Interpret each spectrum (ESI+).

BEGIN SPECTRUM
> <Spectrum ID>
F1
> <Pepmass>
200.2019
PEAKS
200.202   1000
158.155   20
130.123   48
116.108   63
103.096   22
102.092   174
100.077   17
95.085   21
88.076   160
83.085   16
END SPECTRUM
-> [M+H]+ of C12H25NO; probably Dodecanamide, CCCCCCCCCCCC(N)=O or a near isomer. Confidence 0.82. RT 6.9 min.
Fragment ions: 83.085 C6H11+ (C6H15NO lost); 88.076 C4H10NO+ (C8H16 lost); 100.077 C5H10NO+ (C7H16 lost); 102.092 C5H12NO+ (C7H14 lost); 116.108 C6H14NO+ (C6H12 lost); 130.123 C7H16NO+ (C5H10 lost); 158.155 C9H20NO+ (C3H6 lost); 200.202 C12H26NO+ (precursor)
Candidates for C12H25NO [M+H]+, with the chance of each: Dodecanamide, CCCCCCCCCCCC(N)=O 82%; not listed 18%

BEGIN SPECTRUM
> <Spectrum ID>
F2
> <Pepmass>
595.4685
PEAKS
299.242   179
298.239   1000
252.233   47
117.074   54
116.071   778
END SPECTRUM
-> Ion formula probably C34H63N2O6+. This scan alone may not settle the call. Confidence 0.86. RT 7.1 min.
Fragment ions: 116.071 C5H10NO2+; 252.233 C16H30NO+; 298.239 C17H32NO3+

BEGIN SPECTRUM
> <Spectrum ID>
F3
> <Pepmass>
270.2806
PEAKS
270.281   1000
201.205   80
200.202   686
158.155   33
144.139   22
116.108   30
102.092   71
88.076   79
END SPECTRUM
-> Likely formula C17H35NO ([M+H]+, ion C17H36NO+). Confidence 1.00. RT 8.3 min.
Fragment ions: 88.076 C4H10NO+ (C13H26 lost); 102.092 C5H12NO+ (C12H24 lost); 116.108 C6H14NO+ (C11H22 lost); 158.155 C9H20NO+ (C8H16 lost); 200.202 C12H26NO+ (C5H10 lost); 270.281 C17H36NO+ (precursor)
Candidates for C17H35NO [M+H]+, with the chance of each: amylamine-C12:0, CCCCCCCCCCCC(=O)NCCCCC 30%; not listed 70%

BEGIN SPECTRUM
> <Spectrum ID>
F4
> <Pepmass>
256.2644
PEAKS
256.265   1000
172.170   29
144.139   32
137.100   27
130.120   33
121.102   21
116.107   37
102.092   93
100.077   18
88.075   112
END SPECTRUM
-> [M+H]+ of C16H33NO; probably Palmitamide, CCCCCCCCCCCCCCCC(N)=O or a near isomer. Likely class: Fatty Acyls. Confidence 0.73. RT 8.4 min.
Fragment ions: 88.075 C4H10NO+ (C12H24 lost); 100.077 C5H10NO+ (C11H24 lost); 102.092 C5H12NO+ (C11H22 lost); 116.107 C6H14NO+ (C10H20 lost); 121.102 C9H13+ (C7H21NO lost); 144.139 C8H18NO+ (C8H16 lost); 172.170 C10H22NO+ (C6H12 lost); 256.265 C16H34NO+ (precursor)
Candidates for C16H33NO [M+H]+, with the chance of each: Palmitamide, CCCCCCCCCCCCCCCC(N)=O 73%; not listed 27%

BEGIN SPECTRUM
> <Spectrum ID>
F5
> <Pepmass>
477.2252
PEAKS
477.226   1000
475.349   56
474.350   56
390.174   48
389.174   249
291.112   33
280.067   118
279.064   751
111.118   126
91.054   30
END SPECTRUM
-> [M+Na]+ of C27H34O6; a weak lead is CC(C)C(=O)OCC(C)(C)C(OC(=O)c1ccccc1C(=O)OCc1ccccc1)C(C)C or something close to it. Confidence 0.55. RT 8.5 min.
Fragment ions: 111.118 C8H15+; 279.064 C15H12NaO4+ (C12H22O2 lost); 389.174 C23H26NaO4+ (C4H8O2 lost); 477.226 C27H34NaO6+ (precursor)
Candidates for C27H34O6 [M+Na]+, with the chance of each: CC(C)C(=O)OCC(C)(C)C(OC(=O)c1ccccc1C(=O)OCc1ccccc1)C(C)C 55%; CCCC(=O)OCC(C)(C)C(OC(=O)c1ccccc1C(=O)OCc1ccccc1)C(C)C 8%; CC(C)C(=O)OC(C(C)C)C(C)(C)COC(=O)c1ccccc1C(=O)OCc1ccccc1 (in silico) 3%; not listed 34%

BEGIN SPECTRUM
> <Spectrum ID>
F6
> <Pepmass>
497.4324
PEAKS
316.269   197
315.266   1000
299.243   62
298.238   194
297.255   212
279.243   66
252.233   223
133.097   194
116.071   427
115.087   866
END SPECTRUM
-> Ion formula probably C29H57N2O4+. This scan alone may not settle the call. Confidence 0.81. RT 8.8 min.
Fragment ions: 115.087 C5H11N2O+; 116.071 C5H10NO2+; 133.097 C5H13N2O2+; 252.233 C16H30NO+; 297.255 C17H33N2O2+; 298.238 C17H32NO3+ (C12H25NO lost); 315.266 C17H35N2O3+ (C12H22O lost)

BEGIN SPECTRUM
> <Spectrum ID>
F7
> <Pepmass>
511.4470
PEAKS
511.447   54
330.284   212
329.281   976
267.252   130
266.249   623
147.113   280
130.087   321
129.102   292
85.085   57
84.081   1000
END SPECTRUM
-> [M+H]+ of C30H58N2O4; a weak lead is 2,6-bis(dodecanoylamino)hexanoic acid, CCCCCCCCCCCC(=O)NCCCCC(NC(=O)CCCCCCCCCCC)C(=O)O or something close to it. Confidence 0.50. RT 8.9 min.
Fragment ions: 84.081 C5H10N+; 129.102 C6H13N2O+; 130.087 C6H12NO2+; 147.113 C6H15N2O2+; 266.249 C17H32NO+; 329.281 C18H37N2O3+ (C12H22O lost); 511.447 C30H59N2O4+ (precursor)
Candidates for C30H58N2O4 [M+H]+, with the chance of each: 2,6-bis(dodecanoylamino)hexanoic acid, CCCCCCCCCCCC(=O)NCCCCC(NC(=O)CCCCCCCCCCC)C(=O)O 50%; not listed 50%

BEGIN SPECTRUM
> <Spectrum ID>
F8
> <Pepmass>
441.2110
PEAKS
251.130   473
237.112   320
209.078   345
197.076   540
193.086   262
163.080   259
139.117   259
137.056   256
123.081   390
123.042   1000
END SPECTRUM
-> Small ions: 123.081 C8H11O+. No confident formula. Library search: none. RT 9.1 min.

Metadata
Instrument: maXis
Method: LC-MS/MS positive mode, maXis Q-ToF
Material: synthetic N-acyl amide mixture from C12:0 fatty acid
Run type: standard
Data set: Synthetic mixtures of acyl amides
